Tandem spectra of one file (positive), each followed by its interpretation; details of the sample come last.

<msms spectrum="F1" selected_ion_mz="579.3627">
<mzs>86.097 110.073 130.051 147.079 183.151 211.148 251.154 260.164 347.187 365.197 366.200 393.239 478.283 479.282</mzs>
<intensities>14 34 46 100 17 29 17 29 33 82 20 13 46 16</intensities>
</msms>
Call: Fragments with one fitting formula: 86.097 C5H12N+. No formula scored well. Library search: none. It comes off at 266 s.

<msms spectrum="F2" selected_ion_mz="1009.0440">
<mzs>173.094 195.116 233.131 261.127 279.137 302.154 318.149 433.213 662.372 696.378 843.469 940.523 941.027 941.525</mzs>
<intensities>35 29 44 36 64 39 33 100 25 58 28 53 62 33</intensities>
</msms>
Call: No formula scored well. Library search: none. It comes off at 267 s.

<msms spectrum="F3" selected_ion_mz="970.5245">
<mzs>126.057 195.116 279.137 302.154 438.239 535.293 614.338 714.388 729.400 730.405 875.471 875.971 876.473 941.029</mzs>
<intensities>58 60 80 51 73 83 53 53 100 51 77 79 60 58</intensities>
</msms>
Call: No formula scored well. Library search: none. It comes off at 268 s.

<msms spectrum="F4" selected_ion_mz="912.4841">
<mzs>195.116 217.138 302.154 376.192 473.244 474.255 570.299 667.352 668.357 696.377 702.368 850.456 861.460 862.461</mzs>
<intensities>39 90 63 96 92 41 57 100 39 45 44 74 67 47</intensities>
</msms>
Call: No formula scored well. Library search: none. It comes off at 271 s.

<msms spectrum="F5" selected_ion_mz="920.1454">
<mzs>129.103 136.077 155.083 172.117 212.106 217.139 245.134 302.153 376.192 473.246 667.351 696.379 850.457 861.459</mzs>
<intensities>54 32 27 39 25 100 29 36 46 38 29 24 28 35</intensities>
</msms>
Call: No formula scored well. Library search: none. It comes off at 273 s.

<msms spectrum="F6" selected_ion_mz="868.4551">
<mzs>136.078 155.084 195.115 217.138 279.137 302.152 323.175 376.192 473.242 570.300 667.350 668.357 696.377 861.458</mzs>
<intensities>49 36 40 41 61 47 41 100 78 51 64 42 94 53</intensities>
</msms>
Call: No formula scored well. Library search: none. It comes off at 273 s.

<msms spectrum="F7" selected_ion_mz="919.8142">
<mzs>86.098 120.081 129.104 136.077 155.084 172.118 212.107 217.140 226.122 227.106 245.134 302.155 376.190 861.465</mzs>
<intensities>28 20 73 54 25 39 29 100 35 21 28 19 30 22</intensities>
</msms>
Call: Fragments with one fitting formula: 86.098 C5H12N+. Commonly read as 86.098 (leucine or isoleucine immonium), though other structures fit. No formula scored well. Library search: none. It comes off at 275 s.

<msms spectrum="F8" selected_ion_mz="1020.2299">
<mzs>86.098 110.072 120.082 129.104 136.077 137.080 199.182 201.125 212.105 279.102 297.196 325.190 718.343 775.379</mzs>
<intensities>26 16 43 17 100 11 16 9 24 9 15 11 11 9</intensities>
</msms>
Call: Fragments with one fitting formula: 86.098 C5H12N+. Commonly read as 86.098 (leucine or isoleucine immonium), though other structures fit. No formula scored well. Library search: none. It comes off at 302 s.

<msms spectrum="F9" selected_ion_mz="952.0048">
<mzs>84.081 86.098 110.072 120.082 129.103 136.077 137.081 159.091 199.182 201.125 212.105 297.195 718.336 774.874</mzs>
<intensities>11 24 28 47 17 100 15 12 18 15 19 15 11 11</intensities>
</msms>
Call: Fragments with one fitting formula: 86.098 C5H12N+, 84.081 C5H10N+. Commonly read as 86.098 (leucine or isoleucine immonium), though other structures fit. No formula scored well. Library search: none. It comes off at 304 s.

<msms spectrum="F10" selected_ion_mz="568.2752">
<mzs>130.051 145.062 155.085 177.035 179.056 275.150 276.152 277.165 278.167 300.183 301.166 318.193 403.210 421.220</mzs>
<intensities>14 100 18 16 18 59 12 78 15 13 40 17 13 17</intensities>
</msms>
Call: No formula scored well. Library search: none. It comes off at 305 s.

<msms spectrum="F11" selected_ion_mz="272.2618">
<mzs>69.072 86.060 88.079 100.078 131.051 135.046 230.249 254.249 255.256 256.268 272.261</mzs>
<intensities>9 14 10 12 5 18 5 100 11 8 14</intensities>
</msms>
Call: Ion C16H34NO2+, likely [M+H]+ of C16H33NO2; structure open. It comes off at 328 s.
Annotated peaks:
- m/z 86.060 C4H8NO+
- m/z 100.078 C5H10NO+
- m/z 230.249 C14H32NO+ (C2H2O lost)
- m/z 254.249 C16H32NO+ (H2O lost)
- m/z 272.261 C16H34NO2+ (precursor)
Ranked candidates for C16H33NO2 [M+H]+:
- CCCCCCCCCCCCN1CCOC(O)C1 (in silico): 11%
- none of these: 89%

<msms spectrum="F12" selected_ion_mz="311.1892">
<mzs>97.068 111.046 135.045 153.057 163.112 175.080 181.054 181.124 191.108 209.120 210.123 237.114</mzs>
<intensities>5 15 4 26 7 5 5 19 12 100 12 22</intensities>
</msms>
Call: Ion C17H27O5+, likely [M+H]+ of C17H26O5; structure open. It comes off at 333 s.
Annotated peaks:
- m/z 111.046 C6H7O2+
- m/z 135.045 C8H7O2+
- m/z 153.057 C8H9O3+
- m/z 163.112 C11H15O+
- m/z 181.124 C11H17O2+
- m/z 191.108 C12H15O2+
- m/z 209.120 C12H17O3+
- m/z 237.114 C13H17O4+ (C4H10O lost)

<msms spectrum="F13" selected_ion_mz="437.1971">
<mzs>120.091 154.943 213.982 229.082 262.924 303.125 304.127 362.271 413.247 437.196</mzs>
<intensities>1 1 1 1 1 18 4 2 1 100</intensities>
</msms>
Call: Ion C24H30NaO6+, likely [M+Na]+ of C24H30O6; structure open. A better scan would help confirm this. It comes off at 351 s.
Annotated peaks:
- m/z 229.082 C12H14NaO3+
- m/z 437.196 C24H30NaO6+ (precursor)
Ranked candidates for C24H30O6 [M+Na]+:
- Dimethyldibenzylidene sorbitol, Cc1ccc(C2OC3COC(c4ccc(C)c(C)c4)OC3C(C(O)CO)O2)cc1C: 21%
- CCc1ccc(C2OC3COC(c4ccc(CC)cc4)OC3C(C(O)CO)O2)cc1: 5%
- Cc1ccc(C2OC3COC(c4ccc(C)cc4C)OC3C(C(O)CO)O2)c(C)c1: 4%
- Cc1ccc(C2OCC(C3OC(c4ccc(C)c(C)c4)OC3C(O)CO)O2)cc1C: 4%
- none of these: 66%

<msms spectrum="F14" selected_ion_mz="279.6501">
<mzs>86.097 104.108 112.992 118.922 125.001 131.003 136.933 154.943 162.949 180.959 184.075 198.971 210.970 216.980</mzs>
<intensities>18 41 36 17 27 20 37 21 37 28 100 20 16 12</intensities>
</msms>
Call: No formula scored well. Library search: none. It comes off at 388 s.

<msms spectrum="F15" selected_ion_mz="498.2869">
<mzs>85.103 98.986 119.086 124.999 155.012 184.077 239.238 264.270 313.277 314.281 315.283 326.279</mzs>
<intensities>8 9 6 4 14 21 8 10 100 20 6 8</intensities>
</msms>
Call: A weak lead: LPS 16:0, C22H44NO9P, [M+H]+. It comes off at 390 s.
Annotated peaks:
- m/z 85.103 C6H13+
- m/z 98.986 H4O4P+
- m/z 119.086 C9H11+
- m/z 124.999 C2H6O4P+
- m/z 184.077 C12H10NO+
- m/z 239.238 C16H31O+
- m/z 264.270 C18H34N+
- m/z 313.277 C19H37O3+

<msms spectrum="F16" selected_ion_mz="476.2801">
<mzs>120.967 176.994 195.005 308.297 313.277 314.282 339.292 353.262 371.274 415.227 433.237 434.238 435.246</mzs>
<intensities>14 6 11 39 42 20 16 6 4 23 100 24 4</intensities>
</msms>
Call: A weak lead: LPE 16:0, C21H44NO7P, [M+Na]+. It comes off at 394 s.
Annotated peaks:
- m/z 313.277 C19H37O3+
- m/z 339.292 C19H40NaO3+
- m/z 371.274 C19H41NaO3P+
- m/z 415.227 C19H37NaO6P+ (C2H7NO lost)
- m/z 433.237 C19H39NaO7P+ (C2H5N lost)
- m/z 435.246 C19H41NaO7P+ (C2H3N lost)

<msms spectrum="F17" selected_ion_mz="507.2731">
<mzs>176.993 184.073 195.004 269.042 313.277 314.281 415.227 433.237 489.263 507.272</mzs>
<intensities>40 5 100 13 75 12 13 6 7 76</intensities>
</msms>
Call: Likely the lipid LPG 16:0 (C22H45O9P, [M+Na]+). It comes off at 406 s.
Annotated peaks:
- m/z 313.277 C19H37O3+
- m/z 489.263 C22H43NaO8P+ (H2O lost)
- m/z 507.272 C22H45NaO9P+ (precursor)

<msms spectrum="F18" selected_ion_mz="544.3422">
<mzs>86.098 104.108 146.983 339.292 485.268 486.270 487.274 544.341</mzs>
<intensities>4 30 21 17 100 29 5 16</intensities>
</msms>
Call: A weak lead: LPC 18:1, C26H52NO7P, [M+Na]+. It comes off at 410 s.
Annotated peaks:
- m/z 86.098 C5H12N+
- m/z 104.108 C5H14NO+
- m/z 485.268 C23H43NaO7P+ (C3H9N lost)
- m/z 544.341 C26H52NNaO7P+ (precursor)

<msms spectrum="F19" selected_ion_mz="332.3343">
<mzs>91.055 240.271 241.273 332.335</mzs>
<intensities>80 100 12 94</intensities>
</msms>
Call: The ion is C23H42N+. A better scan would help confirm this. It comes off at 415 s.
Annotated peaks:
- m/z 91.055 C7H7+
- m/z 240.271 C16H34N+ (C7H8 lost)
- m/z 332.335 C23H42N+ (precursor)

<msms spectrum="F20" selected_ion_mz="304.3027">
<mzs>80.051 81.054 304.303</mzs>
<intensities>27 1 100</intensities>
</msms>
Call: Likely Cetylpyridinium, CCCCCCCCCCCCCCCC[n+]1ccccc1 or a close isomer (C21H38N, [M]+). Likely class: Pyridines and derivatives. It comes off at 418 s.
Annotated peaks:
- m/z 80.051 C5H6N+
- m/z 304.303 C21H38N+ (precursor)
Ranked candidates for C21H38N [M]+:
- Cetylpyridinium, CCCCCCCCCCCCCCCC[n+]1ccccc1: 81%
- none of these: 19%

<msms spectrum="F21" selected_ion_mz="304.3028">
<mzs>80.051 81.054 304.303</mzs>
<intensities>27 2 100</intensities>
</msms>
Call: Ion formula probably C21H38N+. It comes off at 420 s.
Annotated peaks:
- m/z 80.051 C5H6N+
- m/z 304.303 C21H38N+ (precursor)

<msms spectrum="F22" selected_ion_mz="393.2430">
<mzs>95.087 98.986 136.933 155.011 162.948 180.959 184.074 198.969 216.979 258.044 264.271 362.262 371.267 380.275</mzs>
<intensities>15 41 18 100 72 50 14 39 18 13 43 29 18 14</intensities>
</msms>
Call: Fragments with one fitting formula: 95.087 C7H11+. No formula scored well. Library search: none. It comes off at 421 s.

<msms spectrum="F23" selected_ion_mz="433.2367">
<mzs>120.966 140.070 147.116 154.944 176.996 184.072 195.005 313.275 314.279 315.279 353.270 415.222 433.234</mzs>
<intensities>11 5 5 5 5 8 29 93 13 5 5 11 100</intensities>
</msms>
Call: The ion is C19H39NaO7P+. It comes off at 421 s.

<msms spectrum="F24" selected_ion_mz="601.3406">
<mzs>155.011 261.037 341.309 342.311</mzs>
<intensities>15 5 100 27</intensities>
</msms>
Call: Likely the lipid LPI 18:0 (C27H53O12P, [M+H]+). It comes off at 422 s.
Annotated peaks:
- m/z 155.011 C3H8O5P+
- m/z 341.309 C21H41O3+

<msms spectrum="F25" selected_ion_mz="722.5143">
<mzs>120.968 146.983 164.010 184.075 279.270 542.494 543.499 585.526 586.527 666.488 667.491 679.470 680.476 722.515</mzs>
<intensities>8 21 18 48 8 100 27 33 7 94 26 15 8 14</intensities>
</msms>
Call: Ranked ion formulas (unconfirmed): C39H74NNaO7P+, score 0.19. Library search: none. It comes off at 452 s.

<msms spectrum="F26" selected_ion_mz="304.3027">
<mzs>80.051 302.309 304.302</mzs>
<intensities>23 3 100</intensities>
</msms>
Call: Likely Cetylpyridinium, CCCCCCCCCCCCCCCC[n+]1ccccc1 or a close isomer (C21H38N, [M]+). It comes off at 452 s.
Annotated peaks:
- m/z 80.051 C5H6N+
- m/z 304.302 C21H38N+ (precursor)
Ranked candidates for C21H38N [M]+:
- Cetylpyridinium, CCCCCCCCCCCCCCCC[n+]1ccccc1: 47%
- none of these: 53%

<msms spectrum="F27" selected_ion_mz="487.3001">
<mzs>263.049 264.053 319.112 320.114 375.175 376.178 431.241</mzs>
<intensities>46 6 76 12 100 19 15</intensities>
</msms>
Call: [M+H]+ of C29H43O4P; best candidate, uncertain: CC(C)(C)c1cc2c(c(C(C)(C)C)c1)OP(=O)(O)Oc1c(cc(C(C)(C)C)cc1C(C)(C)C)C2. It comes off at 459 s.
Annotated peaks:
- m/z 319.112 C17H20O4P+
- m/z 375.175 C21H28O4P+
- m/z 431.241 C25H36O4P+ (C4H8 lost)
Ranked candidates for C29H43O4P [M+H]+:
- CC(C)(C)c1cc2c(c(C(C)(C)C)c1)OP(=O)(O)Oc1c(cc(C(C)(C)C)cc1C(C)(C)C)C2: 58%
- none of these: 42%

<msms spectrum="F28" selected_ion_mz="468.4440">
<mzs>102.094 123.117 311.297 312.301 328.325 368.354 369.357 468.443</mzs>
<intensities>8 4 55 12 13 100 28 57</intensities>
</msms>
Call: [M+H]+ of C29H57NO3; a weak lead is CCCCCCCCCCCCCCCCCC(=O)OCCN1C(C)(C)CC(O)CC1(C)C or something close to it. It comes off at 459 s.
Annotated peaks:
- m/z 102.094 C5H12NO+
- m/z 123.117 C9H15+
- m/z 311.297 C20H39O2+
- m/z 328.325 C20H42NO2+
- m/z 368.354 C23H46NO2+
- m/z 468.443 C29H58NO3+ (precursor)
Ranked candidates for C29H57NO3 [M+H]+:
- CCCCCCCCCCCCCCCCCC(=O)OCCN1C(C)(C)CC(O)CC1(C)C: 63%
- none of these: 37%

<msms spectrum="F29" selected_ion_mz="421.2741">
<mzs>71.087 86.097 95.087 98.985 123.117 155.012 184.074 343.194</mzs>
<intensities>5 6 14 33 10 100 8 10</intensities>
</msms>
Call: Ion C21H42O6P+, likely [M+H]+ of C21H41O6P; structure open. It comes off at 466 s.
Annotated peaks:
- m/z 71.087 C5H11+
- m/z 95.087 C7H11+
- m/z 98.985 H4O4P+
- m/z 123.117 C9H15+

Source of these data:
Species: Homo sapiens
Mass spectrometer: maXis
Time: time point 8
Extract: methanol
Material: saliva
Dataset: SEED - Saliva Metabolomics
